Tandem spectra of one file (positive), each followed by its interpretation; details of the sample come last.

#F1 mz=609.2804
448.2261:10000 C31H30NO2+
397.2345:9814
395.2778:2742
355.1321:2393
577.2470:2365
398.3295:2346
449.2303:2189
195.0592:1685
436.1425:1450 C24H22NO7+
365.3032:1400
396.4791:1250
368.1531:1010
236.2294:851
578.2556:623
366.3277:525
267.0725:478 C9H15O9+
174.2127:363
369.2187:336
591.3448:314
Identity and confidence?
Tentatively Reserpine, COC(=O)C1C2CC3c4[nH]c5cc(OC)ccc5c4CCN3CC2CC(OC(=O)c2cc(OC)c(OC)c(OC)c2)C1OC (C33H40N2O9, [M+H]+). A better scan would help confirm this. Estimated probability 0.55. RT 3368 s. Collision energy 35.
Ranked candidates for C33H40N2O9 [M+H]+: Reserpine, COC(=O)C1C2CC3c4[nH]c5cc(OC)ccc5c4CCN3CC2CC(OC(=O)c2cc(OC)c(OC)c(OC)c2)C1OC, p=55%; Methoserpidine, COC(=O)C1C2CC3c4[nH]c5ccc(OC)cc5c4CCN3CC2CC(OC(=O)c2cc(OC)c(OC)c(OC)c2)C1OC, p=5%; not listed, p=40%

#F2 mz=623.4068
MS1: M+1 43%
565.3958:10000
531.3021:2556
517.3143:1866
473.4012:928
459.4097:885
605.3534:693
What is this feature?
Tentative composition C40H56NaO4+. A better scan would help confirm this. Some main peaks are unassigned, so the spectrum may be mixed. RT 3369 s. Collision energy 35.

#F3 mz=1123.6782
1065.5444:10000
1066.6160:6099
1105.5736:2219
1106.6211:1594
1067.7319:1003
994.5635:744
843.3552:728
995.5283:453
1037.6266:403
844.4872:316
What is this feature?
Tentative composition C60H92N8NaO11+. A better scan would help confirm this. Some main peaks are unassigned, so the spectrum may be mixed. RT 3370 s. Collision energy 35.

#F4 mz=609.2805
397.1818:10000
448.2010:8740
395.2592:2175 C26H35O3+
398.2606:1992
355.1065:1974
577.1993:1973
449.1904:1830 C22H29N2O8+
195.0746:1653
365.2446:1120
436.2003:1057
368.1271:1043
236.1544:801
578.3497:670
267.0548:498
366.2920:428
Best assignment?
Tentatively Reserpine, COC(=O)C1C2CC3c4[nH]c5cc(OC)ccc5c4CCN3CC2CC(OC(=O)c2cc(OC)c(OC)c(OC)c2)C1OC (C33H40N2O9, [M+H]+). A better scan would help confirm this. Estimated probability 0.57. RT 3370 s. Collision energy 35.
Ranked candidates for C33H40N2O9 [M+H]+: Reserpine, COC(=O)C1C2CC3c4[nH]c5cc(OC)ccc5c4CCN3CC2CC(OC(=O)c2cc(OC)c(OC)c(OC)c2)C1OC, p=57%; Methoserpidine, COC(=O)C1C2CC3c4[nH]c5ccc(OC)cc5c4CCN3CC2CC(OC(=O)c2cc(OC)c(OC)c(OC)c2)C1OC, p=5%; not listed, p=38%

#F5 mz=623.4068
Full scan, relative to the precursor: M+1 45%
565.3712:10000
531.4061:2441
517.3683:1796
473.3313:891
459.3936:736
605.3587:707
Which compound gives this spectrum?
Tentative composition C40H56NaO4+. A better scan would help confirm this. RT 3370 s. Collision energy 35.

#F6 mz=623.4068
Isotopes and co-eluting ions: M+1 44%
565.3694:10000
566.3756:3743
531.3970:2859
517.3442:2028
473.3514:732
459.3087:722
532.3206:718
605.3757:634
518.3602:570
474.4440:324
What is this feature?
Tentative composition C40H56NaO4+. A better scan would help confirm this. RT 3371 s. Collision energy 35.

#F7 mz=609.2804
448.2266:10000 C31H30NO2+
397.2374:9419 C25H33O4+
577.2829:2435
195.0698:1521
365.2661:1456
436.1636:1309
368.3114:1038
236.2325:754
395.3353:389
What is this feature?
Tentatively Reserpine, COC(=O)C1C2CC3c4[nH]c5cc(OC)ccc5c4CCN3CC2CC(OC(=O)c2cc(OC)c(OC)c(OC)c2)C1OC (C33H40N2O9, [M+H]+). A better scan would help confirm this. Estimated probability 0.55. RT 3372 s. Collision energy 35.
Ranked candidates for C33H40N2O9 [M+H]+: Reserpine, COC(=O)C1C2CC3c4[nH]c5cc(OC)ccc5c4CCN3CC2CC(OC(=O)c2cc(OC)c(OC)c(OC)c2)C1OC, p=55%; Methoserpidine, COC(=O)C1C2CC3c4[nH]c5ccc(OC)cc5c4CCN3CC2CC(OC(=O)c2cc(OC)c(OC)c(OC)c2)C1OC, p=5%; not listed, p=40%

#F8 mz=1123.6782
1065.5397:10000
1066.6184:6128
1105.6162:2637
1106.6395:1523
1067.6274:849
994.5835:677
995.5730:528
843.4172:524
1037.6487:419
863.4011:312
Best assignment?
Tentative composition C60H92N8NaO11+. A better scan would help confirm this. Some main peaks are unassigned, so the spectrum may be mixed. RT 3373 s. Collision energy 35.

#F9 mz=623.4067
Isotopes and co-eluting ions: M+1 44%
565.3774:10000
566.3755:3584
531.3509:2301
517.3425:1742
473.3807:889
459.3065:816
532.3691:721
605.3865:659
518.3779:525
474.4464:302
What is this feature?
Tentative composition C40H56NaO4+. A better scan would help confirm this. Some main peaks are unassigned, so the spectrum may be mixed. RT 3373 s. Collision energy 35.

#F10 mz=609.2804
397.1669:10000 C23H25O6+
448.1763:9175 C26H26NO6+
577.2651:2372
195.0632:1387
365.2148:1259 C17H33O8+
436.1702:1168
368.1227:869
236.1295:762 C13H18NO3+
434.1675:315
Identity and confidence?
[M+H]+ of C33H40N2O9; probably Reserpine, COC(=O)C1C2CC3c4[nH]c5cc(OC)ccc5c4CCN3CC2CC(OC(=O)c2cc(OC)c(OC)c(OC)c2)C1OC or a near isomer. A better scan would help confirm this. Estimated probability 0.76. RT 3373 s. Collision energy 35.
Ranked candidates for C33H40N2O9 [M+H]+: Reserpine, COC(=O)C1C2CC3c4[nH]c5cc(OC)ccc5c4CCN3CC2CC(OC(=O)c2cc(OC)c(OC)c(OC)c2)C1OC, p=40%; Methoserpidine, COC(=O)C1C2CC3c4[nH]c5ccc(OC)cc5c4CCN3CC2CC(OC(=O)c2cc(OC)c(OC)c(OC)c2)C1OC, p=15%; COC(=O)C1=C(OC)C(OC(=O)c2cc(OC)c(OC)c(OC)c2)CC2CN3CCC4c5ccc(OC)cc5NC4C3CC12, p=3%; not listed, p=42%

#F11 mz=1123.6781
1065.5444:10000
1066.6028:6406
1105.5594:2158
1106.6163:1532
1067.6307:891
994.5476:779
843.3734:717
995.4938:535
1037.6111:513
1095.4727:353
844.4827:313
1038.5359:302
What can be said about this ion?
Tentative composition C60H92N8NaO11+. A better scan would help confirm this. Some main peaks are unassigned, so the spectrum may be mixed. RT 3374 s. Collision energy 35.

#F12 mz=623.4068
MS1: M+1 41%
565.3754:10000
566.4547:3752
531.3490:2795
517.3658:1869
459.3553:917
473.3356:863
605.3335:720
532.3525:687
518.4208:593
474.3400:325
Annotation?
Tentative composition C40H56NaO4+. A better scan would help confirm this. Some main peaks are unassigned, so the spectrum may be mixed. RT 3374 s. Collision energy 35.

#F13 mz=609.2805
397.1697:10000
448.2263:9868 C31H30NO2+
577.2495:2267 C32H37N2O8+
195.0733:1367
436.2371:1274
365.2588:1257 C24H33N2O+
368.2094:1089
236.2101:704
Best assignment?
[M+H]+ of C33H40N2O9; probably Reserpine, COC(=O)C1C2CC3c4[nH]c5cc(OC)ccc5c4CCN3CC2CC(OC(=O)c2cc(OC)c(OC)c(OC)c2)C1OC or a near isomer. A better scan would help confirm this. Estimated probability 0.78. RT 3375 s. Collision energy 35.
Ranked candidates for C33H40N2O9 [M+H]+: Reserpine, COC(=O)C1C2CC3c4[nH]c5cc(OC)ccc5c4CCN3CC2CC(OC(=O)c2cc(OC)c(OC)c(OC)c2)C1OC, p=40%; Methoserpidine, COC(=O)C1C2CC3c4[nH]c5ccc(OC)cc5c4CCN3CC2CC(OC(=O)c2cc(OC)c(OC)c(OC)c2)C1OC, p=15%; COC(=O)C1=C(OC)C(OC(=O)c2cc(OC)c(OC)c(OC)c2)CC2CN3CCC4c5ccc(OC)cc5NC4C3CC12, p=3%; not listed, p=42%

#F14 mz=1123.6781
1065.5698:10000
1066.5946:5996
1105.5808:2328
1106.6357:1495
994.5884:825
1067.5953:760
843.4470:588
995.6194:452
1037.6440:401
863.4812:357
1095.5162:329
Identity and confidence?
Tentative composition C60H92N8NaO11+. A better scan would help confirm this. Some main peaks are unassigned, so the spectrum may be mixed. RT 3376 s. Collision energy 35.

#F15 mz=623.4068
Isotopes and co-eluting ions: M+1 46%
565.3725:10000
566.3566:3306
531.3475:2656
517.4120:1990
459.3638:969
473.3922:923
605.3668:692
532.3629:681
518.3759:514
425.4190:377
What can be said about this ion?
Tentative composition C40H56NaO4+. A better scan would help confirm this. RT 3376 s. Collision energy 35.

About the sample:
Species named by the depositors: Cucurbita maxima
Acquired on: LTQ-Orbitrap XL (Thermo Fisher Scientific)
This injection: tissue: fruit; organism: Cucurbita maxima; isolate: KDRI2022_SE67_CM0001
Project: LC-MS analysis of boiled squash
Repository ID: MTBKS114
